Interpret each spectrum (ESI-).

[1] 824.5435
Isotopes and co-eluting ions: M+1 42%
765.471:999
Likely formula C44H78NO8P ([M+HCOO]-, ion C45H79NO10P-). Observed at 4749 s. Energy setting: 35.
Peak formulas, by exact mass: m/z 765.471 C42H70O10P-

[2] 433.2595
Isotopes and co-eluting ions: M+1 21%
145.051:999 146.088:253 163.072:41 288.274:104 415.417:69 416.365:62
Ion formula probably C25H37O6-. This scan alone may not settle the call. Observed at 4749 s. Energy setting: 35.
Peak formulas, by exact mass: m/z 145.051 C6H9O4-

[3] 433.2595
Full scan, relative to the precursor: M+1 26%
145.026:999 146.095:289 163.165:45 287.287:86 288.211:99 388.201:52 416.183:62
Ion formula probably C25H37O6-. Some main peaks are unassigned, so the spectrum may be mixed. Observed at 4752 s. Energy setting: 35.

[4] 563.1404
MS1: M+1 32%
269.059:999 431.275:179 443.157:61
Ion formula probably C26H27O14-. This scan alone may not settle the call. Observed at 4759 s. Energy setting: 35.

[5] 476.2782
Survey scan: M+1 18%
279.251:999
The ion is C23H43NO7P-. This scan alone may not settle the call. Observed at 4764 s. Energy setting: 35.

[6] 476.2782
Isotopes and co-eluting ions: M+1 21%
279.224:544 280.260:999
Ion formula probably C23H43NO7P-. Observed at 4769 s. Energy setting: 35.

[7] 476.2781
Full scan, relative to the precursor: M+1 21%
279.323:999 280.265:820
Ion formula probably C23H43NO7P-. This scan alone may not settle the call. Some main peaks are unassigned, so the spectrum may be mixed. Observed at 4771 s. Energy setting: 35.

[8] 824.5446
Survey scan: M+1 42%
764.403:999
Ion formula probably C45H79NO10P-. This scan alone may not settle the call. Some main peaks are unassigned, so the spectrum may be mixed. Observed at 4772 s. Energy setting: 35.

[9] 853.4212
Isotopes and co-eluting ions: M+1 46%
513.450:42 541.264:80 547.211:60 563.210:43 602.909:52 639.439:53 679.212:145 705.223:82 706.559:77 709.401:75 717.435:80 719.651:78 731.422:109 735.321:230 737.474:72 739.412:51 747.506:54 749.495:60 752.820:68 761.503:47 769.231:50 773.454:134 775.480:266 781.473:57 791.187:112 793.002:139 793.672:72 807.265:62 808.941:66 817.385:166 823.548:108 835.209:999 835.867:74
Ion formula probably C43H65O17-. Some main peaks are unassigned, so the spectrum may be mixed. Observed at 4772 s. Energy setting: 35.

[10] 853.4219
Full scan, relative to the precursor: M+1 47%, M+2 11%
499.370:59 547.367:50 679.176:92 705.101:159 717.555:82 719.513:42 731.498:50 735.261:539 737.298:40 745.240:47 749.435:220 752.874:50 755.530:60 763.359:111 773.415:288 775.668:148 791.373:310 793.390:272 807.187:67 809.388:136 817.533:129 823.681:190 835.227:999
Ion formula probably C43H65O17-. This scan alone may not settle the call. Some main peaks are unassigned, so the spectrum may be mixed. Observed at 4774 s. Energy setting: 35.

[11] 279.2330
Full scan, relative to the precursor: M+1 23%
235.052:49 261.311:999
Ion formula probably C18H31O2-. Some main peaks are unassigned, so the spectrum may be mixed. Observed at 4777 s. Energy setting: 35.

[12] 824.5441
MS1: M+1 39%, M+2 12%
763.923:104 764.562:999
Likely formula C43H76NO8P ([M+CH3COO]-, ion C45H79NO10P-). Observed at 4778 s. Energy setting: 35.

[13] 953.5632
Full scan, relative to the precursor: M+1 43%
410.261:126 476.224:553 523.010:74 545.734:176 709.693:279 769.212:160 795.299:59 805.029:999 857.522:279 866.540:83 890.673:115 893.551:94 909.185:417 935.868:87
Ion formula probably C46H87N2O14P2-. This ion alone may not settle the call. Some main peaks are unassigned, so the spectrum may be mixed. Observed at 4780 s. Energy setting: 35.

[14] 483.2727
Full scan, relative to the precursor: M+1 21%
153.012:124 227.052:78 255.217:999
Ion formula probably C22H44O9P-. This scan alone may not settle the call. Some main peaks are unassigned, so the spectrum may be mixed. Observed at 4780 s. Energy setting: 35.

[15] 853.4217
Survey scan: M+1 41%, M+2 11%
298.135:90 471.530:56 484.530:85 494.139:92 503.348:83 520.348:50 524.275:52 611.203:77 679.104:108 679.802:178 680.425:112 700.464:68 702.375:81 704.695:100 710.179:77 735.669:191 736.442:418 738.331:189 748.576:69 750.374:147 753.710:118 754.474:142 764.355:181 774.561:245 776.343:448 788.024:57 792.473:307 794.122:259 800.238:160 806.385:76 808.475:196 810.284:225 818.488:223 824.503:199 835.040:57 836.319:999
Ion formula probably C43H65O17-. This scan alone may not settle the call. Some main peaks are unassigned, so the spectrum may be mixed. Observed at 4780 s. Energy setting: 35.

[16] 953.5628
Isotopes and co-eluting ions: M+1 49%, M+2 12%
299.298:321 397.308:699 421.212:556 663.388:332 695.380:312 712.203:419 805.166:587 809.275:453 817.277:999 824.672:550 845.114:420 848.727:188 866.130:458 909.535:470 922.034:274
Ion formula probably C46H87N2O14P2-. This ion alone may not settle the call. Some main peaks are unassigned, so the spectrum may be mixed. Observed at 4782 s. Energy setting: 35.

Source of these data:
Listed for the study as a whole: Petroselinum crispum, blank sample
MS platform: LTQ-FT (Thermo Fisher Scientific)
Sample metadata: tissue: shoot; treatment: greenhouse grown; cultivar: Paramount; organism: Petroselinum crispum
Study: LC-MS analysis of parsley
Repository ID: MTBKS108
